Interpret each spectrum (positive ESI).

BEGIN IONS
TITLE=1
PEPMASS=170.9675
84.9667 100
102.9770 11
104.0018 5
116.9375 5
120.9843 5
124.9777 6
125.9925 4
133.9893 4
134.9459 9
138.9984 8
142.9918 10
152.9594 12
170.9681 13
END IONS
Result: Reads as inorganic or metal-containing ion. Estimated probability 0.80. Retention time: 118 s.

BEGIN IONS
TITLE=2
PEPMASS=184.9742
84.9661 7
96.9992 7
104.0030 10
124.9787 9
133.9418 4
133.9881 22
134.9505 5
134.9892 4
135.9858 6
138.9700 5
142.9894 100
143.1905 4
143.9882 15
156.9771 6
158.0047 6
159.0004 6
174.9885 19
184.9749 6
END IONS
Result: Reads as inorganic or metal-containing ion. Estimated probability 0.80. Retention time: 118 s.

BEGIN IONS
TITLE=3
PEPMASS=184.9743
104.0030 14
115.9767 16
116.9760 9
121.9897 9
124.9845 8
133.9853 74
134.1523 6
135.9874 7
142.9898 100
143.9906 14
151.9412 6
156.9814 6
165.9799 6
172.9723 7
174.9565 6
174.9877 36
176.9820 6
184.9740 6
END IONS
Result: Reads as inorganic or metal-containing ion. Estimated probability 0.80. Retention time: 119 s.

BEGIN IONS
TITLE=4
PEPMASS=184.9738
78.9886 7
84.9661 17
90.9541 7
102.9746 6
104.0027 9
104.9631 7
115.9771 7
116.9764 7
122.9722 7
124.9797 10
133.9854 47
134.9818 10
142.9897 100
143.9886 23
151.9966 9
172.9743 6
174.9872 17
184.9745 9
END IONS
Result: Reads as inorganic or metal-containing ion. Estimated probability 0.80. Retention time: 120 s.

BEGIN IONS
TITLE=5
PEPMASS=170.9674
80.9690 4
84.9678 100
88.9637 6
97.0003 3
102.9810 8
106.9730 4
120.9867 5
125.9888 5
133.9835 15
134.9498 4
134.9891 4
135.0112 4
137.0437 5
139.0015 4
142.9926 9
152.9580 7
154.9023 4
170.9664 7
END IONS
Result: Reads as inorganic or metal-containing ion. Estimated probability 0.80. Retention time: 122 s.

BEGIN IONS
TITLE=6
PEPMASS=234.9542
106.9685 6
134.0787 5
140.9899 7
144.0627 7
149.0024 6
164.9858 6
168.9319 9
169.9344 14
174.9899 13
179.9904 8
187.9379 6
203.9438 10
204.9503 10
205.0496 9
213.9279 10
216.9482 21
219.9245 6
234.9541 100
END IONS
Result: Unassigned. Retention time: 122 s.

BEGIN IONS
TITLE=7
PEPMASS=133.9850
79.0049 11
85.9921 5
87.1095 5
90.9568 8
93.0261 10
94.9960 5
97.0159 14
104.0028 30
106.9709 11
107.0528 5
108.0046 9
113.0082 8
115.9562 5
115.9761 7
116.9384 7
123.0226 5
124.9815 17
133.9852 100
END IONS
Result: Neutral losses: H2O to 115.9761. Retention time: 125 s.

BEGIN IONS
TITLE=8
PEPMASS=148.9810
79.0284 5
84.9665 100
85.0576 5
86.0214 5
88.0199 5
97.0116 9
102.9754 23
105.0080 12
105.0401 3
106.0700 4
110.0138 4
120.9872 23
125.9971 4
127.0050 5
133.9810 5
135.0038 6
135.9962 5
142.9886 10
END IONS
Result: Reads as inorganic or metal-containing ion. This scan alone may not settle the call. Estimated probability 0.78. Retention time: 126 s.

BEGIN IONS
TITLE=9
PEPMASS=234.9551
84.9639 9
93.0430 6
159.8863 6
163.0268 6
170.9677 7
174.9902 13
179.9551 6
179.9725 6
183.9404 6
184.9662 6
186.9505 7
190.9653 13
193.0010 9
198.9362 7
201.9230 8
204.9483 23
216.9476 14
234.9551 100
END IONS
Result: Neutral losses: 2 H2O to 198.9362, CO2 to 190.9653. Retention time: 126 s.

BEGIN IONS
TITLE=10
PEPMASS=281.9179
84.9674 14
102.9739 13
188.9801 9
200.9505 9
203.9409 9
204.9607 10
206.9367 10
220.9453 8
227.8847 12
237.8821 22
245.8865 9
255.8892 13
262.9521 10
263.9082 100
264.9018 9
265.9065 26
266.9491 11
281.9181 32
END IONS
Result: Neutral losses: H2O to 263.9082. Retention time: 128 s.

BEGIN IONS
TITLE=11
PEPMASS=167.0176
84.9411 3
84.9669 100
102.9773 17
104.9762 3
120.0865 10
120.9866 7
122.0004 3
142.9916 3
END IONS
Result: Reads as inorganic or metal-containing ion. Estimated probability 0.80. Retention time: 128 s.

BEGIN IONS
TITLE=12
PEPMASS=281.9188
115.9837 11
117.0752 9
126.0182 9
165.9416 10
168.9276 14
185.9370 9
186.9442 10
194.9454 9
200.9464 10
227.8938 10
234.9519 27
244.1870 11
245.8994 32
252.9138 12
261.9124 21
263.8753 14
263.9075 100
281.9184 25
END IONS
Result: Neutral losses: HF to 261.9124, 2 H2O to 245.8994. Retention time: 128 s.

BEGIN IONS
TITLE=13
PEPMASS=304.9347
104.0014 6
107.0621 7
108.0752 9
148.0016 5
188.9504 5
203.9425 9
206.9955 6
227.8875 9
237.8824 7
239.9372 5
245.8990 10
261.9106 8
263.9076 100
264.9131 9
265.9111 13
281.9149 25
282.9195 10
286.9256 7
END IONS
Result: Reads as inorganic or metal-containing ion. This scan alone may not settle the call. Estimated probability 0.78. Retention time: 132 s.

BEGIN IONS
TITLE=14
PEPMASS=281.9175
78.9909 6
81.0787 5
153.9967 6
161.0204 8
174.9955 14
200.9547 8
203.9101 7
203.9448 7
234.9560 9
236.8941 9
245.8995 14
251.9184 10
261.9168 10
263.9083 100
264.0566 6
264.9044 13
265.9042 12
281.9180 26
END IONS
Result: Neutral losses: H2O to 263.9083, 2 H2O to 245.8995. Retention time: 132 s.

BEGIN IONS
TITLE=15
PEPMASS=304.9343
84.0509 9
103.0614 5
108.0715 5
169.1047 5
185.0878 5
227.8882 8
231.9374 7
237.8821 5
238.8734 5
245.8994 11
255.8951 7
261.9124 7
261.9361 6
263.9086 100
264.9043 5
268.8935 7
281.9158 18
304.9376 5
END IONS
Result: Reads as inorganic or metal-containing ion. This scan alone may not settle the call. Estimated probability 0.78. Retention time: 133 s.

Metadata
Organism or sample type: Mus musculus
Mass spectrometer: impact
Study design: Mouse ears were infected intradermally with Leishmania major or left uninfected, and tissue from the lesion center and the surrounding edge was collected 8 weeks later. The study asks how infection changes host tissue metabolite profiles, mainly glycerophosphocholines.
Preparation in this study: Tissue homogenized in 50% methanol (aqueous) then 3:1 dichloromethane:methanol (organic); UHPLC C8 column, water/acetonitrile with 0.1% formic acid; Bruker Maxis Impact HD QTOF, positive mode, data-dependent MS/MS.
This injection: material: ear tissue, lesion site or matched center; treatment: Leishmania major infection; time: 8 weeks post-infection; extract: aqueous (50% methanol)
Data set: Leishmania major ear infection Apr 2017
Accession: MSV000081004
